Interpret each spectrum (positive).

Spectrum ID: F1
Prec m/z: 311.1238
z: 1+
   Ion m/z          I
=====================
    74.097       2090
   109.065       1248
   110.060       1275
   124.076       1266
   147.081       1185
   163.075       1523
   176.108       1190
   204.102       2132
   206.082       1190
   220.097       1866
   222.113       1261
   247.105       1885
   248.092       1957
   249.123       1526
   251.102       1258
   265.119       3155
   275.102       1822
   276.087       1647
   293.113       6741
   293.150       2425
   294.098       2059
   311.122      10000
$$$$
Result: Mass differences fit NH3 to 294.098, H2O to 293.113, 2 H2O to 275.102, CH2O2 to 265.119. Fragments with one fitting formula: 124.076 C7H10NO+, 110.060 C6H8NO+, 109.065 C7H9O+, 74.097 C4H12N+. Eluted at 1.5 min.

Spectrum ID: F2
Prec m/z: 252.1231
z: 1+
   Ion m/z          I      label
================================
    74.097        405  C4H12N+
   134.096        431  C9H12N+
   152.070        471 C8H10NO2+
   160.076        473 C10H10NO+ loss of C3H8O3
   162.091        626 C10H12NO+ loss of C3H6O3
   164.071        383
   174.091        427 C11H12NO+ loss of C2H6O3
   178.087        492 C10H12NO2+ loss of C3H6O2
   188.107        548 C12H14NO+ loss of CH2O2 + H2O
   190.086        356
   192.066        378
   192.102        477 C11H14NO2+ loss of C2H4O2
   206.081       1473 C11H12NO3+ loss of C2H6O
   206.118        505 C12H16NO2+ loss of CH2O2
   216.102        475 C13H14NO2+ loss of 2 H2O
   220.096        444 C12H14NO3+ loss of CH4O
   221.169        400
   224.092        370
   234.076        624
   234.113      10000 C13H16NO3+ loss of H2O
   235.109        417
   252.124       5171 C13H18NO4+ precursor
$$$$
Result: Ion C13H18NO4+, likely [M+H]+ of C13H17NO4; structure open. Estimated probability 0.89. Eluted at 1.5 min.

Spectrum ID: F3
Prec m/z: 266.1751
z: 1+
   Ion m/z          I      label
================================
    85.029        367  C4H5O2+
    99.045        257  C5H7O2+
   114.055        221 C5H8NO2+
   127.039        306  C6H7O3+
   131.086        219  C10H11+
   146.060        346  C9H8NO+
   160.075        240
   174.076        236
   174.091        219
   176.070        248
   176.107        257 C11H14NO+ loss of C4H10O2
   178.086        294 C10H12NO2+ loss of C5H12O
   192.101        252 C11H14NO2+ loss of C4H10O
   202.087        377
   206.081        236
   220.096        594
   220.134        230 C13H18NO2+ loss of C2H6O
   248.092        634
   248.130        572
   248.165        514 C15H22NO2+ loss of H2O
   249.124        217
   266.175      10000 C15H24NO3+ precursor
$$$$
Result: Ion C15H24NO3+, likely [M+H]+ of C15H23NO3; structure open. Estimated probability 0.89. Eluted at 1.6 min.
Ranked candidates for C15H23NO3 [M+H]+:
  Etilefrine pivalate, CCNCC(O)c1cccc(OC(=O)C(C)(C)C)c1, p=10%
  not listed, p=90%

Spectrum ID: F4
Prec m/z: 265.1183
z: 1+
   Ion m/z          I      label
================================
   119.086        570   C9H11+
   145.065        515  C10H9O+
   147.080        592 C10H11O+
   159.081        626 C11H11O+
   163.076        513 C10H11O2+
   173.060        564 C11H9O2+ loss of C2H8N2O2
   175.076        644 C11H11O2+ loss of C2H6N2O2
   176.107        563 C11H14NO+ loss of C2H3NO3
   177.055        516 C10H9O3+ loss of C3H8N2O
   177.091        530 C11H13O2+ loss of C2H4N2O2
   202.087        557 C12H12NO2+ loss of CH5NO2
   204.102        722 C12H14NO2+ loss of CH3NO2
   205.098        976 C11H13N2O2+ loss of C2H4O2
   218.275       1117
   219.114       1562
   220.097        588 C12H14NO3+ loss of CH3NO
   221.129       3375 C12H17N2O2+ loss of CO2
   229.098        767 C13H13N2O2+ loss of 2 H2O
   237.123        601 C12H17N2O3+ loss of CO
   247.108       3646 C13H15N2O3+ loss of H2O
   247.144       3763
   265.119      10000 C13H17N2O4+ precursor
$$$$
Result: The ion is C13H17N2O4+. Estimated probability 0.99. Eluted at 1.6 min.

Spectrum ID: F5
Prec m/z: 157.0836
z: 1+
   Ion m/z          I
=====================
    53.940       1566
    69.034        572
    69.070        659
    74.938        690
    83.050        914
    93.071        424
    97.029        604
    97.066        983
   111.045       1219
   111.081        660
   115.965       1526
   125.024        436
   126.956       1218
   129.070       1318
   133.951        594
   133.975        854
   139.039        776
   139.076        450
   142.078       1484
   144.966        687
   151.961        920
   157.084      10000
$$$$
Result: Fragments with one fitting formula: 111.045 C6H7O2+, 97.029 C5H5O2+, 83.050 C5H7O+. Eluted at 1.6 min.

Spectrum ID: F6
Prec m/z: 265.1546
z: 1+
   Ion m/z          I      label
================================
   105.070        274    C8H9+
   145.065        258  C10H9O+
   147.080        379 C10H11O+
   152.071        284 C8H10NO2+
   163.075        389 C10H11O2+
   173.060        321 C11H9O2+ loss of C3H12N2O
   173.096        283 C12H13O+ loss of C2H8N2O2
   174.091        381 C11H12NO+ loss of C3H9NO2
   176.107        467 C11H14NO+ loss of C3H7NO2
   178.086        267 C10H12NO2+ loss of C4H9NO
   191.069        337
   202.087        361 C12H12NO2+ loss of C2H9NO
   205.097        487 C11H13N2O2+ loss of C3H8O
   219.115        799
   219.149        382 C13H19N2O+ loss of CH2O2
   220.097        362 C12H14NO3+ loss of C2H7N
   221.128       2067 C12H17N2O2+ loss of C2H4O
   229.098        297
   247.108       2281
   247.144       2104 C14H19N2O2+ loss of H2O
   248.091        441
   265.155      10000 C14H21N2O3+ precursor
$$$$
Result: The ion is C14H21N2O3+. Estimated probability 0.99. Eluted at 1.6 min.

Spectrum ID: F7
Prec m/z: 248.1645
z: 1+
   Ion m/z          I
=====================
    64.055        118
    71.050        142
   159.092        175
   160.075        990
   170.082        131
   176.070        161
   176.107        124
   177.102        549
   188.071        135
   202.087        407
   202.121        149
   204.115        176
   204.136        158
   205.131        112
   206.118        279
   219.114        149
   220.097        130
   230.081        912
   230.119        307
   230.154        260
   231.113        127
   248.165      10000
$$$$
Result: The ion is C15H22NO2+. Eluted at 1.7 min.

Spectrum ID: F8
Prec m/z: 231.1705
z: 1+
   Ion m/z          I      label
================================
    86.097       1329  C5H12N+
   111.044        988  C6H7O2+
   114.092      10000 C6H12NO+
   129.070        849
   131.086        836  C10H11+
   131.118       1908 C6H15N2O+
   143.086       1095
   157.101       1659
   159.080        934
   185.060       1162
   185.092        990
   185.111       2395
   186.092        830
   186.148        860
   188.107        970
   202.123       2043
   203.070       1066
   203.105        851
   213.053        823
   213.159       1519 C11H21N2O2+ loss of H2O
   214.145       2330 C11H20NO3+ loss of NH3
   220.261       1654
$$$$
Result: The ion is C11H23N2O3+. This scan alone may not settle the call. Estimated probability 0.93. Eluted at 1.7 min.

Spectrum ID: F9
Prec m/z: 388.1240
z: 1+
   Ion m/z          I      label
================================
    74.097      10000  C4H12N+
   126.056        645 C6H8NO2+
   187.975        659
   208.033        674
   217.086        643 C13H13O3+
   224.254       1453
   262.106        688
   279.122        682
   324.109        908 C15H18NO7+ loss of CH2O2 + H2O
   349.984        569
   353.084        709
$$$$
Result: Tentative composition C16H22NO10+. Another ion of the same compound would help confirm this. Estimated probability 0.54. Eluted at 1.7 min.

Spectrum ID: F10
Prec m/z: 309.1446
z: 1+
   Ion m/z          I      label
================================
   124.076        986 C7H10NO+
   145.101       1093  C11H13+
   159.081        861 C11H11O+
   161.059        941 C10H9O2+
   175.075       1248 C11H11O2+
   202.086        945 C12H12NO2+
   220.096        930
   228.065       1208 C13H10NO3+ loss of C2H11NO2
   245.083       1154
   246.076       1339 C13H12NO4+ loss of C2H9NO
   246.113       1180 C14H16NO3+ loss of CH5NO2
   247.108        829 C13H15N2O3+ loss of C2H6O2
   263.101       1952
   263.138       1033
   273.084        840
   273.122       1355
   274.071       1306
   277.118        933
   291.097       4102
   291.134       3755 C15H19N2O4+ loss of H2O
   292.081       1678
   309.145      10000 C15H21N2O5+ precursor
$$$$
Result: Tentative composition C15H21N2O5+. Estimated probability 0.63. Eluted at 1.8 min.

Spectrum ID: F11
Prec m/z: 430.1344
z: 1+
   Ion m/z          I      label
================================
    57.070       1010    C4H9+
    74.097      10000  C4H12N+
    86.097        468  C5H12N+
   189.090        517
   218.090       1686
   286.072        552
   303.318        790
   331.118        543
$$$$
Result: Tentative composition C22H25ClN3O2S+. This scan alone may not settle the call. Estimated probability 0.72. Eluted at 1.8 min.

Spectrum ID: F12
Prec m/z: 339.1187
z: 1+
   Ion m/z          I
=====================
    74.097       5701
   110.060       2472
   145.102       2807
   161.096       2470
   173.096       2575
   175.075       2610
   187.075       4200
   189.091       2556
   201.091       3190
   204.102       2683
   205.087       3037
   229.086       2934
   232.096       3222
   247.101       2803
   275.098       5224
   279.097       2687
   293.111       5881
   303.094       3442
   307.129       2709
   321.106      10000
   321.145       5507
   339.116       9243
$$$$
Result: Fragments with one fitting formula: 145.102 C11H13+, 110.060 C6H8NO+, 74.097 C4H12N+. Eluted at 1.9 min.

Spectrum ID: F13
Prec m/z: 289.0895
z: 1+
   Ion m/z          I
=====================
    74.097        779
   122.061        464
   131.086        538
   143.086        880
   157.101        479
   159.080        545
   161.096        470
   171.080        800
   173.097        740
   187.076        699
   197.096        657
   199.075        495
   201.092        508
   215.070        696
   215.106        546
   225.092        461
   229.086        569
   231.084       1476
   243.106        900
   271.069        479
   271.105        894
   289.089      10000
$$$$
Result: Fragments with one fitting formula: 171.080 C12H11O+, 159.080 C11H11O+, 157.101 C12H13+, 143.086 C11H11+, 131.086 C10H11+, 122.061 C7H8NO+, 74.097 C4H12N+. Eluted at 2.0 min.

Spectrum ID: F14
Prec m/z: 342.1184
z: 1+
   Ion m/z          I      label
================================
    57.070        739    C4H9+
    74.097      10000  C4H12N+
   163.075        630 C10H11O2+
   164.071        645 C9H10NO2+
   182.082        602 C9H12NO3+
   189.091        839 C12H13O2+
   191.069        651
   205.086        671 C12H13O3+
   218.081        610 C12H12NO3+
   232.097       1014 C13H14NO3+
   235.095        686
   236.092        858 C12H14NO4+
   260.092       1151 C14H14NO4+ loss of CH6O4
   261.077        609 C14H13O5+ loss of CH7NO3
   278.101       1676
   279.087        775 C14H15O6+ loss of CH5NO2
   296.113       1318 C14H18NO6+ loss of CH2O2
   306.096       1511
   324.069        642
   324.105       2512
   324.147        900
   342.120       1456 C15H20NO8+ precursor
$$$$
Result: Ion C15H20NO8+, likely [M+H]+ of C15H19NO8; structure open. Estimated probability 0.85. Eluted at 2.0 min.

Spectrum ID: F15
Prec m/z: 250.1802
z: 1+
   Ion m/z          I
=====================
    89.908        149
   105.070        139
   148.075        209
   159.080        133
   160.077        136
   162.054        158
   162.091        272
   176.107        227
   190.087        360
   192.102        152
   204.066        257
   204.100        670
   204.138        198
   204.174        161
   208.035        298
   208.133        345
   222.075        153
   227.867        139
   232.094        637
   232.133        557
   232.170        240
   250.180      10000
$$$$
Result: Tentative composition C15H24NO2+. Eluted at 2.0 min.

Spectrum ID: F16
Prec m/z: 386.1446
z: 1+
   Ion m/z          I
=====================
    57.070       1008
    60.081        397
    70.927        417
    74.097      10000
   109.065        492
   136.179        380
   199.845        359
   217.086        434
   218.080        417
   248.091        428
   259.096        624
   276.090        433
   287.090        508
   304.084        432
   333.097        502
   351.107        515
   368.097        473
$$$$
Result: Fragments with one fitting formula: 74.097 C4H12N+, 57.070 C4H9+. Eluted at 2.0 min.

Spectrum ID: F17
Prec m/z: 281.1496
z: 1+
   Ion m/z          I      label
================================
   105.070        902    C8H9+
   119.086        822   C9H11+
   124.076       1951 C7H10NO+
   131.086        870  C10H11+
   135.080        897  C9H11O+
   147.080       1210 C10H11O+
   161.059        793 C10H9O2+
   161.096        908 C11H13O+
   163.075        761 C10H11O2+
   175.075       1095 C11H11O2+
   189.091       1206 C12H13O2+ loss of C2H8N2O2
   190.087        862 C11H12NO2+ loss of C3H9NO2
   191.071        743 C11H11O3+ loss of C3H10N2O
   192.102       1272 C11H14NO2+ loss of C3H7NO2
   193.086        756 C11H13O3+ loss of C3H8N2O
   217.087       1004 C13H13O3+ loss of CH8N2O
   235.106       1375
   235.144        746 C13H19N2O2+ loss of CH2O2
   249.123        914 C13H17N2O3+ loss of CH4O
   263.102       2333
   263.139       2625 C14H19N2O3+ loss of H2O
   281.150      10000 C14H21N2O4+ precursor
$$$$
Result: Tentative composition C14H21N2O4+. Estimated probability 0.82. Eluted at 2.1 min.

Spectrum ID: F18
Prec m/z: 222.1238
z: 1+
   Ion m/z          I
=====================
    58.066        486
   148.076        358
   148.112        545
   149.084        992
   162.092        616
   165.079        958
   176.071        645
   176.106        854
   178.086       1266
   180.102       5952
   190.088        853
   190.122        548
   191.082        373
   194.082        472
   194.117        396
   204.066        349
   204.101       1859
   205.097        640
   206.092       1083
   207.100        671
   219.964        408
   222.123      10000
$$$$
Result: Mass differences fit NH3 to 205.097. Fragments with one fitting formula: 148.112 C10H14N+, 58.066 C3H8N+. Eluted at 2.1 min.

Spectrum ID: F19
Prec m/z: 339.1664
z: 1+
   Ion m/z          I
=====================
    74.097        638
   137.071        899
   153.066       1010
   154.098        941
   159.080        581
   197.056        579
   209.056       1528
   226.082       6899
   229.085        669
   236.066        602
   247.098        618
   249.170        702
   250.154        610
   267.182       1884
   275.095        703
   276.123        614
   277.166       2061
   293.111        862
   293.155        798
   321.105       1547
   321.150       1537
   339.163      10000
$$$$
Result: Fragments with one fitting formula: 154.098 C7H12N3O+, 153.066 C7H9N2O2+, 74.097 C4H12N+. Ranked ion formulas (unconfirmed): C15H23N4O5+, score 0.20. Eluted at 2.1 min.

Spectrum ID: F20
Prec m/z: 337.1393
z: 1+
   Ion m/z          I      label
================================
    74.097       2161  C4H12N+
   143.085       1406  C11H11+
   147.080       1350 C10H11O+
   157.101       2028  C12H13+
   159.081       1539 C11H11O+
   175.075       1565 C11H11O2+
   185.097       1333 C13H13O+
   187.075       1324
   189.091       1898 C12H13O2+
   201.091       2207 C13H13O2+
   203.070       1296 C12H11O3+
   217.087       2069 C13H13O3+
   218.972       1819
   229.086       1598 C14H13O3+
   245.082       1448 C14H13O4+ loss of C2H8N2O2
   273.079       1483
   277.117       1984
   291.089       1759
   291.132       2445
   319.089       1555
   319.128       5015
   337.139      10000 C16H21N2O6+ precursor
$$$$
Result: Tentative composition C16H21N2O6+. Estimated probability 0.58. Eluted at 2.1 min.

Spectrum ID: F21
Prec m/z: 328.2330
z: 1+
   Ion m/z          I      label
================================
    74.097       3379
    89.060      10000  C4H9O2+
   124.076        382
   133.086       5542 C6H13O3+
   135.080        383
   175.076        436
   177.112       1273
   195.123        396
   218.083        556
   220.098        453
   222.075        440
   224.092        439
   246.112        570
   250.108        410
   264.087        586
   282.097        629
   283.175       2407 C12H27O7+ loss of C2H7N
   292.082        384
   292.117        415
   303.341        402
   310.092        651
   310.129        826
$$$$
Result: Tentative composition C14H34NO7+. This scan alone may not settle the call. Estimated probability 0.76. Eluted at 2.1 min.

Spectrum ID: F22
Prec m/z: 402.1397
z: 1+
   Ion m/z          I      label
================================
    57.071        866    C4H9+
    74.097      10000  C4H12N+
   131.164        380
   205.085        501
   206.081        476 C11H12NO3+
   218.004       1658
   230.089        603
   276.985        421
   303.325        559
   321.099        516
   349.089        831
   367.101        578
   384.145        488
$$$$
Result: Tentative composition C17H24NO10+. Another ion of the same compound would help confirm this. Estimated probability 0.79. Eluted at 2.1 min.

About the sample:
Source given for the study: environmental samples
MS platform: Q Exactive HF
Preparation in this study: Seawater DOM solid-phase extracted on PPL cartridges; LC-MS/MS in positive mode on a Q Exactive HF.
Sample: extract: PPL solid-phase extraction; setting: incubation experiment E3; method: LC-MS/MS positive mode, Q Exactive HF; material: seawater dissolved organic matter
Project: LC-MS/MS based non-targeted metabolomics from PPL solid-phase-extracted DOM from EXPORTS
